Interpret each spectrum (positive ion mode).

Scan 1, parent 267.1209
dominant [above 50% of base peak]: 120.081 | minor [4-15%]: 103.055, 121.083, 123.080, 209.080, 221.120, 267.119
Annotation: By mass alone: 120.081 C8H10N+, 103.055 C8H7+. Commonly read as 120.081 (phenylalanine immonium), though other structures fit. Observed at 1.7 min.

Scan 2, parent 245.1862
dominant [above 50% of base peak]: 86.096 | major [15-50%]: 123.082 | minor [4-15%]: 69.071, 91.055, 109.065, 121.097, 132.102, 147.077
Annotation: Tentatively H-Leu-Ile-OH, CCC(C)C(NC(=O)C(N)CC(C)C)C(=O)O or a related isomer (C12H24N2O3, [M+H]+). Class: Carboxylic acids and derivatives. Confidence 0.51. Observed at 1.9 min.
Candidates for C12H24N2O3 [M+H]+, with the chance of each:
  Isoleucylisoleucine, CCC(C)C(N)C(=O)NC(C(=O)O)C(C)CC, p=6%
  Leucylleucine, CC(C)CC(N)C(=O)NC(CC(C)C)C(=O)O, p=5%
  H-Leu-Ile-OH, CCC(C)C(NC(=O)C(N)CC(C)C)C(=O)O, p=5%
  H-Ile-Leu-OH, CCC(C)C(N)C(=O)NC(CC(C)C)C(=O)O, p=4%
  not listed, p=80%
Annotated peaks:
  147.077 C5H11N2O3+ (C7H14 lost)
  132.102 C6H14NO2+ (C6H11NO lost)
  121.097 C4H13N2O2+ (C8H12O lost)
  109.065 C7H9O+ (C5H16N2O2 lost)
  91.055 C7H7+ (C5H18N2O3 lost)
  86.096 C5H12N+ (C7H13NO3 lost)
  69.071 C5H9+ (C7H16N2O3 lost)

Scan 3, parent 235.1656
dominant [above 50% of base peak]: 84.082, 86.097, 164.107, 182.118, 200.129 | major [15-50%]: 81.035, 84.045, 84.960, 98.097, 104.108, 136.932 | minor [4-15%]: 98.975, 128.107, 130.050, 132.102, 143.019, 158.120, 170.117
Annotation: Ion formula probably C10H23N2O4+. Confidence 0.65. Observed at 0.2 min.
Candidates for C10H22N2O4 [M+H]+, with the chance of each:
  1-(5-aminopentylamino)-3,4,5-trihydroxypentan-2-one, NCCCCCNCC(=O)C(O)C(O)CO, p=23%
  not listed, p=77%
Annotated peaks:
  200.129 C10H18NO3+ (H2O + NH3 lost)
  182.118 C10H16NO2+ (2 H2O + NH3 lost)
  164.107 C10H14NO+ (H9NO3 lost)
  132.102 C6H14NO2+ (C4H9NO2 lost)
  128.107 C7H14NO+ (C3H9NO3 lost)
  98.097 C6H12N+ (C4H11NO4 lost)
  86.097 C5H12N+ (C5H11NO4 lost)
  84.082 C5H10N+ (C5H13NO4 lost)
  84.045 C4H6NO+ (C6H17NO3 lost)

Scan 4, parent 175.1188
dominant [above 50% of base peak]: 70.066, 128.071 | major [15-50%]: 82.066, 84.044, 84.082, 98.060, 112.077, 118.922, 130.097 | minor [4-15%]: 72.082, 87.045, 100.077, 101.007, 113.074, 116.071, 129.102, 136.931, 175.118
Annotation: [M+H]+ of C6H14N4O2, probably Arginine, NC(N)=NCCCC(N)C(=O)O. Confidence 0.81. Observed at 0.2 min.
Candidates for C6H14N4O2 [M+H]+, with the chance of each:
  Arginine, NC(N)=NCCCC(N)C(=O)O, p=81%
  2-amino-6-(aminodiazenyl)hexanoic acid, NN=NCCCCC(N)C(=O)O, p=4%
  not listed, p=15%
Annotated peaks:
  175.118 C6H15N4O2+ precursor
  130.097 C5H12N3O+ (CH3NO lost)
  116.071 C5H10NO2+ (piece *CCCC(N)C(=O)O)
  100.077 C5H10NO+ (CH5N3O lost)
  98.060 C5H8NO+ (CH7N3O lost)
  87.045 C4H7O2+ (C2H8N4 lost)
  84.082 C5H10N+ (CH5N3O2 lost)
  84.044 C4H6NO+ (C2H9N3O lost)
  82.066 C5H8N+ (CH7N3O2 lost)
  70.066 C4H8N+ (C2H7N3O2 lost)

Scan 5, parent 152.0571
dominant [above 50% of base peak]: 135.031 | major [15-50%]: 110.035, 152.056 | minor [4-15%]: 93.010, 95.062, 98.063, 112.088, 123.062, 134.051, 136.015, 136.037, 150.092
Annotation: The ion is C5H6N5O+. Class: Imidazopyrimidines. A better scan would help confirm this. Confidence 0.98. Observed at 0.4 min.
Annotated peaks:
  152.056 C5H6N5O+ precursor
  135.031 C5H3N4O+ (NH3 lost)
  110.035 C4H4N3O+ (CH2N2 lost)

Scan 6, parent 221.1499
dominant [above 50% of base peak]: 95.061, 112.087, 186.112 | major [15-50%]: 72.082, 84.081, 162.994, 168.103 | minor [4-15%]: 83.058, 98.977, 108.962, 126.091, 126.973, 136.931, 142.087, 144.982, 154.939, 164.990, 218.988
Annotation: Ion formula probably C9H21N2O4+. This spectrum alone may not be enough to confirm it. Confidence 0.77. Observed at 0.2 min.
Candidates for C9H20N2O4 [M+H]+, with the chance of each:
  NCCCCNCC(=O)C(O)C(O)CO (in silico), p=13%
  not listed, p=87%
Annotated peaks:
  186.112 C9H16NO3+ (H2O + NH3 lost)
  168.103 C9H14NO2+ (2 H2O + NH3 lost)
  142.087 C7H12NO2+ (C2H9NO2 lost)
  126.091 C7H12NO+ (C2H9NO3 lost)
  95.061 C5H7N2+ (C4H14O4 lost)
  84.081 C5H10N+ (C4H11NO4 lost)

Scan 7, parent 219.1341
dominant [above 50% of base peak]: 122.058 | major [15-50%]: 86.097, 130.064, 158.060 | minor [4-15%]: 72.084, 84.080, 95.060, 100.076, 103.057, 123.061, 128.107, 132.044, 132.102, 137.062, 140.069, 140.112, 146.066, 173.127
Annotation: Ion C9H19N2O4+, likely [M+H]+ of C9H18N2O4; structure open. Class: Carboxylic acids and derivatives. A better scan would help confirm this. Confidence 0.92. Observed at 0.5 min.
Candidates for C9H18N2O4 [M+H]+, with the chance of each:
  Serylleucine, CC(C)CC(NC(=O)C(N)CO)C(=O)O, p=11%
  not listed, p=89%
Annotated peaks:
  132.102 C6H14NO2+ (C3H5NO2 lost)
  128.107 C7H14NO+ (C2H5NO3 lost)
  100.076 C5H10NO+ (C4H9NO3 lost)
  86.097 C5H12N+ (C4H7NO4 lost)

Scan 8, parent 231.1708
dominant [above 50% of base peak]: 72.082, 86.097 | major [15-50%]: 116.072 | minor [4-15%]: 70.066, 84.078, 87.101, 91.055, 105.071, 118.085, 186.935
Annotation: Ion C11H23N2O3+, likely [M+H]+ of C11H22N2O3; structure open. Class: Carboxylic acids and derivatives. A better scan would help confirm this. Confidence 0.92. Observed at 0.9 min.
Annotated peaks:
  105.071 C8H9+ (C3H14N2O3 lost)
  91.055 C7H7+ (C4H16N2O3 lost)
  86.097 C5H12N+ (C6H11NO3 lost)
  70.066 C4H8N+ (C7H15NO3 lost)

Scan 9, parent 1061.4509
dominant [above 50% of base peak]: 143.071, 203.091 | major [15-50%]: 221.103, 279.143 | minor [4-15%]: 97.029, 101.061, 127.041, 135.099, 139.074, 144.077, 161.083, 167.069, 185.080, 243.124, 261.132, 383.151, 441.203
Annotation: By mass alone: 143.071 C7H11O3+, 101.061 C5H9O2+, 97.029 C5H5O2+. Observed at 2.9 min.

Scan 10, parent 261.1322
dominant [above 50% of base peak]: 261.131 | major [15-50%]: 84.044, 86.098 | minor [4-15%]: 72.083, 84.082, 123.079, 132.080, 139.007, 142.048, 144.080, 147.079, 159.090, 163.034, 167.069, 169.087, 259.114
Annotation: By mass alone: 84.044 C4H6NO+. Commonly read as 84.044 (glutamate or glutamine fragment), though other structures fit. Observed at 1.2 min.

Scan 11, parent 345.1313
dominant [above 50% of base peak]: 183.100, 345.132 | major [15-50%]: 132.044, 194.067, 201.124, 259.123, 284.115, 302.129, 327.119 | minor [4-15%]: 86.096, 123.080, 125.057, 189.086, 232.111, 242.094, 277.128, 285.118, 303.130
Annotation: By mass alone: 86.096 C5H12N+. Observed at 1.0 min.

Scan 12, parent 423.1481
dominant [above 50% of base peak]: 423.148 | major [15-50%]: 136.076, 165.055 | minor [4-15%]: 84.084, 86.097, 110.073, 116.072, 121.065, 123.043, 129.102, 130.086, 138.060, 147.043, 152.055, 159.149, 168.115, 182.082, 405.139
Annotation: Precursor loses H2O to 405.139. By mass alone: 116.072 C5H10NO2+, 86.097 C5H12N+. Commonly read as 86.097 (leucine or isoleucine immonium), though other structures fit. Tentative formulas, best first: C22H20FN4O4+, score 0.25. Observed at 0.3 min.

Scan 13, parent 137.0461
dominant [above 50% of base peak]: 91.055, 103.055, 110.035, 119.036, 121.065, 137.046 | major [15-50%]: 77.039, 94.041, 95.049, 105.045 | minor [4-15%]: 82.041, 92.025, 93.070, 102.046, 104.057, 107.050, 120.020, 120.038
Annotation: [M+H]+ of C5H4N4O, probably Hypoxanthine, Oc1ncnc2nc[nH]c12. Much of the strong signal is not assigned to this ion. Observed at 0.3 min.

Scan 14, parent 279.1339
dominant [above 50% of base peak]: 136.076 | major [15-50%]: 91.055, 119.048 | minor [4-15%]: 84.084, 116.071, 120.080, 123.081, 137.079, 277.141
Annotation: Tentatively tyrosyl-proline, NC(Cc1ccc(O)cc1)C(=O)N1CCCC1C(=O)O or a related isomer (C14H18N2O4, [M+H]+). Class: Carboxylic acids and derivatives. A better scan would help confirm this. Confidence 0.51. Observed at 0.7 min.
Candidates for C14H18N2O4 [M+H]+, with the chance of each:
  tyrosyl-proline, NC(Cc1ccc(O)cc1)C(=O)N1CCCC1C(=O)O, p=51%
  not listed, p=49%
Annotated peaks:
  136.076 C8H10NO+ (C6H9NO3 lost)
  120.080 C8H10N+ (C6H9NO4 lost)
  116.071 C5H10NO2+ (C9H9NO2 lost)
  91.055 C7H7+ (C7H12N2O4 lost)

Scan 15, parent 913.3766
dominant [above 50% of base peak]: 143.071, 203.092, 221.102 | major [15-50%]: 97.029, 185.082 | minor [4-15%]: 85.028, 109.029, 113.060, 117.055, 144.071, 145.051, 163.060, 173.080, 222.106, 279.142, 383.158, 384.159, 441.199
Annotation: By mass alone: 143.071 C7H11O3+, 117.055 C5H9O3+, 109.029 C6H5O2+, 97.029 C5H5O2+, 85.028 C4H5O2+. Observed at 3.1 min.

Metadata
Organism: Homo sapiens
Acquired on: maXis
Material: feces (swab extract)
Method: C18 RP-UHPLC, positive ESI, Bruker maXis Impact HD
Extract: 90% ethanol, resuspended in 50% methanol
Study: feeding study
Tags: human, fecal, swab wash test
